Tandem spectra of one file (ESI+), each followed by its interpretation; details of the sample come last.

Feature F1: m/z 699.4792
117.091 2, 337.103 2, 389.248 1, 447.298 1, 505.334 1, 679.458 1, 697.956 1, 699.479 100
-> Ion formula probably C38H69NO8P+. What was isolated is the M+1 isotope of that ion. Confidence 0.58. Elutes at 9.0 min.

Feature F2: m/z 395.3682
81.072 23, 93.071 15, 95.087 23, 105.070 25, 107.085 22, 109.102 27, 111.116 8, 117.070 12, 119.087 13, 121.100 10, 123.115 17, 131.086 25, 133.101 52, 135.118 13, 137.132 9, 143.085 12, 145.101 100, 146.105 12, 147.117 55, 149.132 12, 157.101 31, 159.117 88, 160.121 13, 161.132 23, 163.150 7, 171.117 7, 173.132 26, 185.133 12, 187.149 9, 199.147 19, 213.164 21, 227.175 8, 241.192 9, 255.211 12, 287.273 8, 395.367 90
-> Likely formula C29H50O2 ([M+H-2H2O]+, ion C29H47+). Likely class: Steroids and steroid derivatives. Confidence 0.90. Elutes at 9.2 min.
Peaks: 81.072 C6H9+ | 93.071 C7H9+ | 95.087 C7H11+ | 105.070 C8H9+ | 107.085 C8H11+ | 109.102 C8H13+ | 111.116 C8H15+ | 117.070 C9H9+ | 119.087 C9H11+ | 121.100 C9H13+ | 123.115 C9H15+ | 131.086 C10H11+ | 133.101 C10H13+ | 135.118 C10H15+ | 137.132 C10H17+ | 143.085 C11H11+ | 145.101 C11H13+ | 147.117 C11H15+ | 149.132 C11H17+ | 157.101 C12H13+ | 159.117 C12H15+ | 161.132 C12H17+ | 163.150 C12H19+ | 171.117 C13H15+ | 173.132 C13H17+ | 185.133 C14H17+ | 187.149 C14H19+ | 199.147 C15H19+ (loss of C14H28) | 213.164 C16H21+ (loss of C13H26) | 255.211 C19H27+ (loss of C10H20) | 287.273 C21H35+ (loss of C8H12) | 395.367 C29H47+ (precursor)

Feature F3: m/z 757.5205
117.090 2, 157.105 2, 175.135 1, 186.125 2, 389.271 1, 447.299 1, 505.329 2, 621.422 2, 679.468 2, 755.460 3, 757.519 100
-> Ion formula probably C42H75N2NaO6P+. This ion alone may not settle the call. Elutes at 9.3 min.

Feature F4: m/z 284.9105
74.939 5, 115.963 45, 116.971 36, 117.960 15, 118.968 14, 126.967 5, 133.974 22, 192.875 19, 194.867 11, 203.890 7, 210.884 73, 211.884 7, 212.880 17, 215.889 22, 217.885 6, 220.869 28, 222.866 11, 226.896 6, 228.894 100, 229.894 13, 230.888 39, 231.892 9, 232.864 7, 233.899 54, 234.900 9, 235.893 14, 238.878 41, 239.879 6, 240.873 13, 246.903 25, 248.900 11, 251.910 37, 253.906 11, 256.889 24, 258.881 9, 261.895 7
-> Likely inorganic or metal-containing ion. Confidence 0.80. Elutes at 10.7 min.

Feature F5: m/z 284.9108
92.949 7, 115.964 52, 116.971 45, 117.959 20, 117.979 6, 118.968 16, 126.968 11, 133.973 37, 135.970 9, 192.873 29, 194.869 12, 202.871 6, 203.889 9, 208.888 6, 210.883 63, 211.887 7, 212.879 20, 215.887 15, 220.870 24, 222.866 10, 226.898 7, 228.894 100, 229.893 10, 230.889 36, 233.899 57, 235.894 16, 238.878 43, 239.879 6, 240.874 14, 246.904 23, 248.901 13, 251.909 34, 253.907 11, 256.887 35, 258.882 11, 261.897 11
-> Likely inorganic or metal-containing ion. Confidence 0.80. Elutes at 11.3 min.

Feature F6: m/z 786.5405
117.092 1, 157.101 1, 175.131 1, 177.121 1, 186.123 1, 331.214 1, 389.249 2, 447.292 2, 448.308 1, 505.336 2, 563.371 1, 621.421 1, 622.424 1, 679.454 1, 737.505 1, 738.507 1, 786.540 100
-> Probably PC O-36:6, C44H78NO7P, as [M+Na]+. This ion alone may not settle the call. Confidence 0.71. Elutes at 9.5 min.
Peaks: 117.092 C6H13O2+ | 175.131 C9H19O3+ | 621.421 C34H63NaO6P+ (loss of C10H15NO) | 786.540 C44H78NNaO7P+ (precursor)

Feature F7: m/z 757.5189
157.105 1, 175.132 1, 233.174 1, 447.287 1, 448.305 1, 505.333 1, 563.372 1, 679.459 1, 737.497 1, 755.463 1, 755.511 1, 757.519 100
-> Ion formula probably C42H75N2NaO6P+. This ion alone may not settle the call. Elutes at 9.4 min.

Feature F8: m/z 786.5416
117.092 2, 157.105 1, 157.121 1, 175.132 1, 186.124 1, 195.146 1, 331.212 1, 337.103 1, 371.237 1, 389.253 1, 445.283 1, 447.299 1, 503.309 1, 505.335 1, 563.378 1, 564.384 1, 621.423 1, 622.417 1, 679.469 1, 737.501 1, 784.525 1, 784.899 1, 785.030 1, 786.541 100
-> Probably PC O-36:6, C44H78NO7P, as [M+Na]+. This ion alone may not settle the call. Confidence 0.76. Elutes at 9.6 min.
Peaks: 117.092 C6H13O2+ | 157.121 C9H17O2+ | 175.132 C9H19O3+ | 186.124 C11H17NNa+ | 786.541 C44H78NNaO7P+ (precursor)

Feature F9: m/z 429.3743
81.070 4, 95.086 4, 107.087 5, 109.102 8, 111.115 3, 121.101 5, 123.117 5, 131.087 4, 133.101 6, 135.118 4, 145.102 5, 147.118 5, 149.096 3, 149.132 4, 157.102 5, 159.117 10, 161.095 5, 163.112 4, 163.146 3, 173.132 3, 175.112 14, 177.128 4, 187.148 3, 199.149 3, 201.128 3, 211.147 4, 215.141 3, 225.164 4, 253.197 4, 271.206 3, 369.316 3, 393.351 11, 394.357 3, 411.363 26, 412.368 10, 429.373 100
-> Tentatively CCC(CCC(C)C1CCC2C3C(=O)C=C4CC(O)CCC4(C)C3CCC12C)C(C)C or a related isomer (C29H48O2, [M+H]+). Likely class: Steroids and steroid derivatives. Confidence 0.51. Elutes at 9.4 min.
Peaks: 81.070 C6H9+ | 95.086 C7H11+ | 107.087 C8H11+ | 109.102 C8H13+ | 111.115 C8H15+ | 121.101 C9H13+ | 123.117 C9H15+ | 131.087 C10H11+ | 133.101 C10H13+ | 135.118 C10H15+ | 145.102 C11H13+ | 147.118 C11H15+ | 149.096 C10H13O+ | 149.132 C11H17+ | 157.102 C12H13+ | 159.117 C12H15+ | 161.095 C11H13O+ | 163.112 C11H15O+ | 173.132 C13H17+ | 175.112 C12H15O+ | 177.128 C12H17O+ | 187.148 C14H19+ | 199.149 C15H19+ | 201.128 C14H17O+ | 211.147 C16H19+ | 215.141 C15H19O+ | 225.164 C17H21+ | 271.206 C19H27O+ (loss of C10H22O) | 369.316 C26H41O+ (loss of C3H8O) | 393.351 C29H45+ (loss of 2 H2O) | 411.363 C29H47O+ (loss of H2O) | 429.373 C29H49O2+ (precursor)
Candidates for C29H48O2 [M+H]+, with the chance of each: 0.35 CCC(CCC(C)C1CCC2C3C(=O)C=C4CC(O)CCC4(C)C3CCC12C)C(C)C | 0.07 CCC(CCC(C)C1CCC2C3C(C=O)=C4CC(O)CCC4(C)C3CCC12C)C(C)C | 0.05 Stigmastane-3,6-dione, CCC(CCC(C)C1CCC2C3CC(=O)C4CC(=O)CCC4(C)C3CCC12C)C(C)C | 0.53 something else

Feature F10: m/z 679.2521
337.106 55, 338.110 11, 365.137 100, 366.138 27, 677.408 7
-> Ranked ion formulas (unconfirmed): C40H39O10+ 0.09. Elutes at 10.1 min.

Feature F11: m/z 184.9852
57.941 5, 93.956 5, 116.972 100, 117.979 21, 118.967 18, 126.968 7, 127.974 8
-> Likely inorganic or metal-containing ion. Confidence 0.80. Elutes at 11.5 min.

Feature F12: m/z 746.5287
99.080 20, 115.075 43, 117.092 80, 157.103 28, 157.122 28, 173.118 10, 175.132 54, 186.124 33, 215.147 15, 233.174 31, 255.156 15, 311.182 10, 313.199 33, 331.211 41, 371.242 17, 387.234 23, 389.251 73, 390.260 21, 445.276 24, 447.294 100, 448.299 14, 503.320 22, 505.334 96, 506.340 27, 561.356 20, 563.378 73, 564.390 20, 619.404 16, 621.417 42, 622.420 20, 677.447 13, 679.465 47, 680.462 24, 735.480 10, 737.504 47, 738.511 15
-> Ranked ion formulas (unconfirmed): C40H77NO9P+ 0.09. Elutes at 9.4 min.

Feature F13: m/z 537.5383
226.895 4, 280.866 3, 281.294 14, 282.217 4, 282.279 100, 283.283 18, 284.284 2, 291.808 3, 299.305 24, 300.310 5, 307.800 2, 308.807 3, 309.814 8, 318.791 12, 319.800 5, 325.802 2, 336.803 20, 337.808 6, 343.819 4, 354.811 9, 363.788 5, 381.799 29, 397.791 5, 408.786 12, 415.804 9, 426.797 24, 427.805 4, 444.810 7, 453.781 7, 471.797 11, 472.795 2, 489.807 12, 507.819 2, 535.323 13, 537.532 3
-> Tentatively N-[2-(hexadecanoylamino)ethyl]hexadecanamide, CCCCCCCCCCCCCCCC(=O)NCCNC(=O)CCCCCCCCCCCCCCC or a related isomer (C34H68N2O2, [M+H]+). Much of the strong signal is not assigned to this ion. Elutes at 11.3 min.

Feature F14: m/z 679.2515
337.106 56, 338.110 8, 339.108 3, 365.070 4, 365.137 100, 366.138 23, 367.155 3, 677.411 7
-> Ranked ion formulas (unconfirmed): C40H39O10+ 0.11. Elutes at 9.9 min.

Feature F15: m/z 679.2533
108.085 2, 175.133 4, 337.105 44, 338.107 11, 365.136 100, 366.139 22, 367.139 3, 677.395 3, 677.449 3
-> Ranked ion formulas (unconfirmed): C40H39O10+ 0.19. Elutes at 8.9 min.

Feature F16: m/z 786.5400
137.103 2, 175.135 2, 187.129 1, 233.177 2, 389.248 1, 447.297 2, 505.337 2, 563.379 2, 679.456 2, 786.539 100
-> Ion formula probably C44H78NNaO7P+. This ion alone may not settle the call. Elutes at 9.5 min.

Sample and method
Species: Homo sapiens
MS platform: maXis
Preparation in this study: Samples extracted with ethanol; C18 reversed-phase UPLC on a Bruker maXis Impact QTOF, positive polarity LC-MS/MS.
Material: skin swab
Method: C18 RP-UPLC maXis Impact positive mode
Clinical group: healthy late preterm infant
Keywords: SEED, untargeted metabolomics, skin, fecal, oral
